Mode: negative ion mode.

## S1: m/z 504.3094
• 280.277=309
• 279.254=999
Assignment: Ion formula C25H47NO7P-; adduct and structure open. This scan alone may not settle the call. Retention 82.9 min. Collision energy 35.

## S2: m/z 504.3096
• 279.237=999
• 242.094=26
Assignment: Ion formula C25H47NO7P-; adduct and structure open. This scan alone may not settle the call. Retention 83.0 min. Collision energy 35.

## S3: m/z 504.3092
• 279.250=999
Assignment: Ion formula C25H47NO7P-; adduct and structure open. This scan alone may not settle the call. Retention 83.1 min. Collision energy 35.

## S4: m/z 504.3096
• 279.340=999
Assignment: Ion formula C25H47NO7P-; adduct and structure open. This scan alone may not settle the call. Much of the strong signal is not assigned to this ion. Retention 83.1 min. Collision energy 35.

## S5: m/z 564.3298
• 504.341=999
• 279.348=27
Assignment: Tentative composition C27H51NO9P-. This scan alone may not settle the call. Retention 83.3 min. Collision energy 35.

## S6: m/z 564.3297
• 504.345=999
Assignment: Tentative composition C27H51NO9P-. This scan alone may not settle the call. Confidence 0.84. Retention 83.3 min. Collision energy 35.

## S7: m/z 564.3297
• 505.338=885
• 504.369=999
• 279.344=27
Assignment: Tentative composition C27H51NO9P-. This scan alone may not settle the call. Much of the strong signal is not assigned to this ion. Retention 83.3 min. Collision energy 35.

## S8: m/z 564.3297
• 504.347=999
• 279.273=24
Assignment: Tentative composition C27H51NO9P-. This scan alone may not settle the call. Confidence 0.84. Retention 83.4 min. Collision energy 35.

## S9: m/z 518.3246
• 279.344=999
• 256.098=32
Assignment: Tentative composition C26H49NO7P-. This scan alone may not settle the call. Much of the strong signal is not assigned to this ion. The spectrum may be mixed. Retention 83.6 min. Collision energy 35.

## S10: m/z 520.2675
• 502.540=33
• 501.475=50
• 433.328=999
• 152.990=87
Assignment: Tentative composition C24H43NO9P-. This scan alone may not settle the call. Much of the strong signal is not assigned to this ion. Retention 83.7 min. Collision energy 35.

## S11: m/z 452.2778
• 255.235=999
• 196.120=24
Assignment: Tentative composition C21H43NO7P-. Retention 83.9 min. Collision energy 35.

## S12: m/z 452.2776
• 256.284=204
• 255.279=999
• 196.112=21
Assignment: Tentative composition C21H43NO7P-. This scan alone may not settle the call. Retention 84.0 min. Collision energy 35.

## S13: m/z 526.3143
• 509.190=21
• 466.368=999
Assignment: Tentative composition C24H49NO9P-. Much of the strong signal is not assigned to this ion. Retention 84.1 min. Collision energy 35.

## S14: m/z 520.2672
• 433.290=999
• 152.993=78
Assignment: Ion formula C24H43NO9P-; adduct and structure open. This scan alone may not settle the call. Much of the strong signal is not assigned to this ion. Retention 84.1 min. Collision energy 35.

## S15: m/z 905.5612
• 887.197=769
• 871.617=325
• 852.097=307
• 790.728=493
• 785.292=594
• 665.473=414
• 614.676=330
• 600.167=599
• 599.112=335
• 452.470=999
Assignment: Tentative composition C42H87N2O14P2-. Another ion of the same compound would help confirm this. Much of the strong signal is not assigned to this ion. Retention 84.1 min. Collision energy 35.

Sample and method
Listed for the study as a whole: Petroselinum crispum, blank sample
MS platform: LTQ-FT (Thermo Fisher Scientific)
This injection: organism: Petroselinum crispum; tissue: root; cultivar: Paramount; treatment: cultivation shelf grown
Title: LC-MS analysis of parsley
